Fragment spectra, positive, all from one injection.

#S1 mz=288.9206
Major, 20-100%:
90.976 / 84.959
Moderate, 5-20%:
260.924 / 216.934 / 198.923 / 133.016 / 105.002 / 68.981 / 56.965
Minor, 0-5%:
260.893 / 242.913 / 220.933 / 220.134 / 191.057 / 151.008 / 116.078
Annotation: Reads as inorganic or metal-containing ion. (p = 0.80). Retention time: 1040 s.

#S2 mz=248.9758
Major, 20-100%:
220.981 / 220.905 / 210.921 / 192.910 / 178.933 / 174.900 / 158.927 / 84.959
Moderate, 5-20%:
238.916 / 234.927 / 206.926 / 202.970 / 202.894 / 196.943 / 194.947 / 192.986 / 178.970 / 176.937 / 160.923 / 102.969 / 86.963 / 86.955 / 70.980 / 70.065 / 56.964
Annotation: Reads as inorganic or metal-containing ion. (p = 0.80). Retention time: 1043 s.

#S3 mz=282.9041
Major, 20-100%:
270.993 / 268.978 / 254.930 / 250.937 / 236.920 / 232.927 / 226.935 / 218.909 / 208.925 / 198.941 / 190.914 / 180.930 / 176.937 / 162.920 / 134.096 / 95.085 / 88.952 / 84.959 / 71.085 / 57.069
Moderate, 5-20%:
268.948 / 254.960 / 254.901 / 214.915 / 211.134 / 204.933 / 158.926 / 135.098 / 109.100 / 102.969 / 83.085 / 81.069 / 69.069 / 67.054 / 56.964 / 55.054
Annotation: Small ions: 81.069 C6H9+, 71.085 C5H11+, 69.069 C5H9+, 67.054 C5H7+, 57.069 C4H9+, 55.054 C4H7+. No formula scored well. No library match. Retention time: 1039 s.

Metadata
MS platform: Orbitrap Fusion Lumos
Study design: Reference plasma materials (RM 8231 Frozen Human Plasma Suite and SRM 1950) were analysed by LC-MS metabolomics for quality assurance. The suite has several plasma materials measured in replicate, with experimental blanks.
Run type: blank
Method: C18 HSS T3, positive mode
Title: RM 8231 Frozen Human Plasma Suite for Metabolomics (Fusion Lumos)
